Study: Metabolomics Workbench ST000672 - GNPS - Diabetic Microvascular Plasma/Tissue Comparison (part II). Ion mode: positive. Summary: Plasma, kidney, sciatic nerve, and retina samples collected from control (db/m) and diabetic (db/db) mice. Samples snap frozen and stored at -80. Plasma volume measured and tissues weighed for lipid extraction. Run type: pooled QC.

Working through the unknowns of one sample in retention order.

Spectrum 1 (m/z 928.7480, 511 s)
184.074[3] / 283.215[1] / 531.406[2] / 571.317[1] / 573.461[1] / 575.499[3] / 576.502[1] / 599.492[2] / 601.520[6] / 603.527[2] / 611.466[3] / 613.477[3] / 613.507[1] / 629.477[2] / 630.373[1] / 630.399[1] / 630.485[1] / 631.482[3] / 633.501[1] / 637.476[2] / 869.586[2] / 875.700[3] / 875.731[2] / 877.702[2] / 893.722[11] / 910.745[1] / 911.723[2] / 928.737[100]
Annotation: Losses from the precursor: NH3 to 911.723, H2O to 910.745.

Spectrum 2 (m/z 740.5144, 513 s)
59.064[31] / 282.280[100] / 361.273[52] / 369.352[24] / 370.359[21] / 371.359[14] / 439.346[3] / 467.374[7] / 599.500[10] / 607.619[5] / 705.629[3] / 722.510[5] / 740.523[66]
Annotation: Tentative composition C39H76NNaO8P+. This ion alone may not settle the call. (p = 0.52).
Peak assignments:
- m/z 282.280 C18H36NO+
- m/z 369.352 C27H45+
- m/z 599.500 C37H68NaO4+
- m/z 722.510 C39H74NNaO7P+ (loss of H2O)
- m/z 740.523 precursor

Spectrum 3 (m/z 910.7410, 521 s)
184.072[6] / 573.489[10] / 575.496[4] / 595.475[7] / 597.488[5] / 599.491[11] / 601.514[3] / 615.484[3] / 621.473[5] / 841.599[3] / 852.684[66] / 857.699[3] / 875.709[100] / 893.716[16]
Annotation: Tentative composition C55H101NNaO7+. This ion alone may not settle the call. (p = 0.58).
Peak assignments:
- m/z 599.491 C35H67O7+
- m/z 852.684 C52H93NaO7+•
- m/z 893.716 C55H98NaO7+ (loss of NH3)

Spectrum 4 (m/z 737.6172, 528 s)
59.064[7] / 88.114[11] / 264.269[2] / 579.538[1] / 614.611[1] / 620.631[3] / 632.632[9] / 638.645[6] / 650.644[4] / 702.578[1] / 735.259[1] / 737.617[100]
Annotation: Tentative composition C47H81N2O4+. This ion alone may not settle the call.

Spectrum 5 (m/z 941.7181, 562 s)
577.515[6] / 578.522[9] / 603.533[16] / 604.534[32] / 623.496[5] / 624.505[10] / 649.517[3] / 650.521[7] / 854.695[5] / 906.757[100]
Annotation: Tentative composition C59H98NaO7+. This ion alone may not settle the call.

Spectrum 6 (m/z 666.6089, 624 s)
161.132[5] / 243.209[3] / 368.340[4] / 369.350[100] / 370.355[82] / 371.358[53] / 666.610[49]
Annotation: Tentative composition C45H78NO2+. The selected precursor is its M+2 isotope peak.

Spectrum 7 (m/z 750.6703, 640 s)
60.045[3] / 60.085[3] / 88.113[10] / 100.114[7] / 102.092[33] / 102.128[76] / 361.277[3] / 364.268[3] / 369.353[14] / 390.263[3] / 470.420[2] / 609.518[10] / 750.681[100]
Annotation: Fragments with one fitting formula: 102.128 C6H16N+, 102.092 C5H12NO+, 88.113 C5H14N+.

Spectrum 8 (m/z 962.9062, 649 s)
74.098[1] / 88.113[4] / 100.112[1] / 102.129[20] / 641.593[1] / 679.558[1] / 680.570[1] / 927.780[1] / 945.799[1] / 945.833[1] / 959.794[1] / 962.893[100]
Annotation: Tentative composition C61H120NO6+. This scan alone may not settle the call. (p = 0.71)
